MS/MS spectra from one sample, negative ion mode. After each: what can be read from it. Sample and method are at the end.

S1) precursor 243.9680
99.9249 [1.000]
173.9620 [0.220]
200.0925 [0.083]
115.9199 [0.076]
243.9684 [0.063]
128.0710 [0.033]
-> Reads as inorganic or metal-containing ion. Confidence 0.80. Eluted at 56 s. Collision energy 57.

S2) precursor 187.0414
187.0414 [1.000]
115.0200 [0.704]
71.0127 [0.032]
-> Ranked ion formulas (unconfirmed): C8H11O3S-, score 0.57. The first would be C8H12O3S as [M-H]-. Assuming C8H11O3S-: main product ions: 115.0200 C5H7OS-, 71.0127 C3H3O2-. Eluted at 56 s. Collision energy 57.

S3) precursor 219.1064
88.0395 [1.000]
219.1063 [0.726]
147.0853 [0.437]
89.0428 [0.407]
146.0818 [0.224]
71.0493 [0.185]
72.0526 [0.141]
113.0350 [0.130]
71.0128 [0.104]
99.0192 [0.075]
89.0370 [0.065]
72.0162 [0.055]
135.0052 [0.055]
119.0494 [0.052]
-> Likely pantothenic acid, CC(C)(CO)C(O)C(=O)NCCC(=O)O (C9H17NO5, [M-H]-). Class: Organooxygen compounds. What was isolated is the M+1 isotope of that ion. Confidence 0.90. Eluted at 57 s. Collision energy 57.

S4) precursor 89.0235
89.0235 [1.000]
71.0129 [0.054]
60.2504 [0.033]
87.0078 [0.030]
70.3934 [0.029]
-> Composition C3H5O3-; not identified further. A better scan would help confirm this. Eluted at 57 s. Collision energy 57.

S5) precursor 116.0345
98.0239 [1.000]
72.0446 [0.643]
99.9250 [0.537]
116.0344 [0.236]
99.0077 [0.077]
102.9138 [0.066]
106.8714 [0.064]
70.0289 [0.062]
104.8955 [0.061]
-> Composition C4H6NO3-; not identified further. A better scan would help confirm this. Confidence 0.96. Eluted at 58 s. Collision energy 57.
Peak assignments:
- 70.0289: C3H4NO- loss of CH2O2
- 72.0446: C3H6NO- loss of CO2
- 98.0239: C4H4NO2- loss of H2O
- 99.0077: C4H3O3- loss of NH3
- 116.0344: C4H6NO3- (precursor)

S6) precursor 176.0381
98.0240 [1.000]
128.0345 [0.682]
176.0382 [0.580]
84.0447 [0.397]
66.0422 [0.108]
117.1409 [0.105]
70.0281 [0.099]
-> Likely N-formyl-l-methionine, CSCCC(NC=O)C(=O)O (C6H11NO3S, [M-H]-). Class: Carboxylic acids and derivatives. Confidence 0.74. Eluted at 58 s. Collision energy 57.
Chance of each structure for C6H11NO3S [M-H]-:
- N-formyl-l-methionine, CSCCC(NC=O)C(=O)O 0.74
- other 0.26
Peak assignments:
- 70.0281: C3H4NO-
- 84.0447: C4H6NO- loss of C2H4O2S
- 98.0240: C4H4NO2- loss of C2H6OS
- 128.0345: C5H6NO3- loss of CH4S
- 176.0382: C6H10NO3S- (precursor)

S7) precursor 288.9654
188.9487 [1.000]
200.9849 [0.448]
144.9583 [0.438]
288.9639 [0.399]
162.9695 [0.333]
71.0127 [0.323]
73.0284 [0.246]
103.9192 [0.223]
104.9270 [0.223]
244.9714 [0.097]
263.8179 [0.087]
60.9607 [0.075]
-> Reads as inorganic or metal-containing ion. Confidence 0.80. Eluted at 58 s. Collision energy 57.

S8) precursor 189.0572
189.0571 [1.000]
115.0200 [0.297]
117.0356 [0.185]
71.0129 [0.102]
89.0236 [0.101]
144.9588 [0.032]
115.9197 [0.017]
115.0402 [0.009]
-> Ranked ion formulas (unconfirmed): C8H13O3S-, score 0.59. The first would be C8H14O3S as [M-H]-. Assuming C8H13O3S-: main product ions: 117.0356 C5H9OS-, 115.0200 C5H7OS-, 89.0236 C3H5O3-, 71.0129 C3H3O2-. Eluted at 59 s. Collision energy 57.

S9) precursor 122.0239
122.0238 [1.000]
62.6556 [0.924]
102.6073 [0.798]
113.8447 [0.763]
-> Best ion formula, uncertain: C6H4NO2-. A better scan would help confirm this. Much of the strong signal is not assigned to this ion. Eluted at 59 s. Collision energy 57.

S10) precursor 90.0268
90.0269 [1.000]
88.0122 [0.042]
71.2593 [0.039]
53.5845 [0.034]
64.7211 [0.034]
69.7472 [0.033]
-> Best ion formula, uncertain: C3H5O3-. What was isolated is the M+1 isotope of that ion. Eluted at 59 s. Collision energy 57.

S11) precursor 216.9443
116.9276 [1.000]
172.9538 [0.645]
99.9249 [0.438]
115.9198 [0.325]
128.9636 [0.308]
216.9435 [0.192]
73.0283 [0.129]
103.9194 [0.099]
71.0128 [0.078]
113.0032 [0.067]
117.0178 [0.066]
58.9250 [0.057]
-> Reads as inorganic or metal-containing ion. Confidence 0.80. Eluted at 59 s. Collision energy 57.

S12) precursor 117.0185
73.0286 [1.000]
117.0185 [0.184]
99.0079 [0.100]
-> Likely Succinic acid, O=C(O)CCC(=O)O (C4H6O4, [M-H]-). Confidence 0.72. Eluted at 60 s. Collision energy 57.
Chance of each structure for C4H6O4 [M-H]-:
- Succinic acid, O=C(O)CCC(=O)O 0.72
- other 0.28
Peak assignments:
- 73.0286: C3H5O2- loss of CO2
- 99.0079: C4H3O3- loss of H2O
- 117.0185: C4H5O4- (precursor)

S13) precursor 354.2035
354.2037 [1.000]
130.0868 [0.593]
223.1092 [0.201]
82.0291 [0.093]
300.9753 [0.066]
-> Best ion formula, uncertain: C17H28N3O5-. A better scan would help confirm this. Confidence 0.72. Eluted at 60 s. Collision energy 57.
Peak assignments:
- 82.0291: C4H4NO-
- 130.0868: C6H12NO2-
- 354.2037: C17H28N3O5- (precursor)

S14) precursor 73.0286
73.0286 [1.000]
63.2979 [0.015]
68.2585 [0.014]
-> Composition C3H5O2-; not identified further. Possibly formed in the source. Eluted at 61 s. Collision energy 57.

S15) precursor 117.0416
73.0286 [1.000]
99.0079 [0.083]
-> Reads as multiply charged ion. Another ion of the same compound would help confirm this. Confidence 0.90. The spectrum may be mixed. Eluted at 62 s. Collision energy 57.

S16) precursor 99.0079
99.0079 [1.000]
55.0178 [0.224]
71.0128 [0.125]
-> Likely formula C4H4O3 ([M-H]-, ion C4H3O3-). A better scan would help confirm this. Confidence 0.90. Eluted at 62 s. Collision energy 57.
Chance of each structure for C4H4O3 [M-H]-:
- Succinic anhydride, O=C1CCC(=O)O1 0.34
- 2-hydroxybuta-2,3-dienoic acid, C=C=C(O)C(=O)O 0.12
- 4-oxobut-3-enoic acid, O=C=CCC(=O)O 0.05
- other 0.49
Peak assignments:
- 55.0178: C3H3O- loss of CO2
- 71.0128: C3H3O2- loss of CO
- 99.0079: C4H3O3- (precursor)

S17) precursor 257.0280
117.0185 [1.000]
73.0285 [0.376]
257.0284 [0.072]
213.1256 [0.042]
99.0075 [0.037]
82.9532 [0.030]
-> Best ion formula, uncertain: C10H9O8-. A better scan would help confirm this. Confidence 0.69. Eluted at 62 s. Collision energy 57.
Peak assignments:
- 73.0285: C3H5O2-
- 117.0185: C4H5O4-
- 257.0284: C10H9O8- (precursor)

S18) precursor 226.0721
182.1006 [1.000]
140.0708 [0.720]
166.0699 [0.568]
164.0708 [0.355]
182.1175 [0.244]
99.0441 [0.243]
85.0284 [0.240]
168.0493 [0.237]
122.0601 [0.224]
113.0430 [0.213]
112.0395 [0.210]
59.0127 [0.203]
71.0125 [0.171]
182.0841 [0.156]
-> Composition C10H12NO5-; not identified further. Another ion of the same compound would help confirm this. The spectrum may be mixed. Eluted at 63 s. Collision energy 57.

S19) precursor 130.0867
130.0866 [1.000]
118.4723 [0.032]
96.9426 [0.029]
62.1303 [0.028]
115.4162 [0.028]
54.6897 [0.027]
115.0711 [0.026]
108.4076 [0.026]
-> Best ion formula, uncertain: C6H12NO2-. A better scan would help confirm this. Eluted at 63 s. Collision energy 57.

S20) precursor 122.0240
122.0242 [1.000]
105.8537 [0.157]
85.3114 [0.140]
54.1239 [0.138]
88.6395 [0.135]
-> Best ion formula, uncertain: C6H4NO2-. A better scan would help confirm this. Eluted at 63 s. Collision energy 57.

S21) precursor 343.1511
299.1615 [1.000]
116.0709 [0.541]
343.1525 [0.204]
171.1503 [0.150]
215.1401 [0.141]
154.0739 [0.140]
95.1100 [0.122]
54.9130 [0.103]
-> Best ion formula, uncertain: C15H23N2O7-. Confidence 0.71. Eluted at 63 s. Collision energy 57.
Peak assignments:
- 116.0709: C5H10NO2-
- 171.1503: C9H19N2O-
- 215.1401: C10H19N2O3-
- 299.1615: C14H23N2O5- loss of CO2
- 343.1525: C15H23N2O7- (precursor)

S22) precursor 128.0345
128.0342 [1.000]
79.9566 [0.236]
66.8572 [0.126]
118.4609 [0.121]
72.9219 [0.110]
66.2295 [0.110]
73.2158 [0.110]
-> Best ion formula, uncertain: C5H6NO3-. A better scan would help confirm this. Eluted at 64 s. Collision energy 57.

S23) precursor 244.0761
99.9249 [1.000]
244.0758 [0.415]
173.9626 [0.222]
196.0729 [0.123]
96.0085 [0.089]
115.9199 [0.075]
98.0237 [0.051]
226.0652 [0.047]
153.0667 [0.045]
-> Likely formula C9H15N3O3S ([M-H]-, ion C9H14N3O3S-). Much of the strong signal is not assigned to this ion. Eluted at 64 s. Collision energy 57.

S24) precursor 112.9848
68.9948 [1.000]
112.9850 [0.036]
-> Likely Trifluoroacetic acid, O=C(O)C(F)(F)F (C2HF3O2, [M-H]-). Class: Carboxylic acids and derivatives. A better scan would help confirm this. Confidence 0.76. Eluted at 64 s. Collision energy 57.
Chance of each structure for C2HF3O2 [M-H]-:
- Trifluoroacetic acid, O=C(O)C(F)(F)F 0.76
- other 0.24
Peak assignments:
- 68.9948: CF3- loss of CO2
- 112.9850: C2F3O2- (precursor)

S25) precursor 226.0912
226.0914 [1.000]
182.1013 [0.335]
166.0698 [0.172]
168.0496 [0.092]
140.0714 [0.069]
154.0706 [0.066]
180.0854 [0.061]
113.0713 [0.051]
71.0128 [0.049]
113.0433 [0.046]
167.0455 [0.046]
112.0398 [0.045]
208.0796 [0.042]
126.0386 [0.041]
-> Best ion formula, uncertain: C7H16NO7-. A better scan would help confirm this. Confidence 0.73. Eluted at 65 s. Collision energy 57.
Peak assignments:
- 71.0128: C3H3O2-
- 112.0398: C5H6NO2-
- 126.0386: C2H8NO5-
- 154.0706: C4H12NO5- loss of C3H4O2
- 166.0698: C5H12NO5- loss of C2H4O2
- 168.0496: C4H10NO6- loss of C3H6O
- 180.0854: C6H14NO5- loss of CH2O2
- 182.1013: C6H16NO5- loss of CO2
- 208.0796: C7H14NO6- loss of H2O
- 226.0914: C7H16NO7- (precursor)

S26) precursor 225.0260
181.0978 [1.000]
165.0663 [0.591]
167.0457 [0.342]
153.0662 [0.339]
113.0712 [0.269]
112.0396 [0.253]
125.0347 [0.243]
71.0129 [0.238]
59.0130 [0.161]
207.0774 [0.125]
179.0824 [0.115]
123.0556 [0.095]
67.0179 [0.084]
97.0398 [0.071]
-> Unassigned. Eluted at 65 s. Collision energy 57.

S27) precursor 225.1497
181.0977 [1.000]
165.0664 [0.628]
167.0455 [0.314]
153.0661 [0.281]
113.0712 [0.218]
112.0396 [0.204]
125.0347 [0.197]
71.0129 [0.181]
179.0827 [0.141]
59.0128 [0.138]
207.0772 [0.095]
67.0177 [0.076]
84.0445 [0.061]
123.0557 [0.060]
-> Not annotated. The spectrum may be mixed. Eluted at 65 s. Collision energy 57.

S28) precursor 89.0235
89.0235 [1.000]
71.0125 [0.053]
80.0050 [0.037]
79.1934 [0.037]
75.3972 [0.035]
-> Likely formula C3H6O3 ([M-H]-, ion C3H5O3-). Eluted at 66 s. Collision energy 57.

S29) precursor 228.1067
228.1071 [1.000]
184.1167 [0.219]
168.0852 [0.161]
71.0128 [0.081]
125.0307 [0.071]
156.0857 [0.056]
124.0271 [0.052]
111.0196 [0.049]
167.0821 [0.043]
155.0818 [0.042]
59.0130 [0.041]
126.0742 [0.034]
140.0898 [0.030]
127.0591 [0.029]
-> Best ion formula, uncertain: C10H15N2O4-. What was isolated is the M+1 isotope of that ion. Eluted at 66 s. Collision energy 57.

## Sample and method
Acquired on: Thermo Q Exactive HF hybrid Orbitrap
Sample metadata: dose: 20 µM; run type: medium control; treatment: Tolterodinetartrate; material: bacterial growth medium; medium: Brain Heart Infusion; chromatography: HILIC; ACQUITY UPLC BEH Amide (150 x 2.1mm,1.7um)
Study: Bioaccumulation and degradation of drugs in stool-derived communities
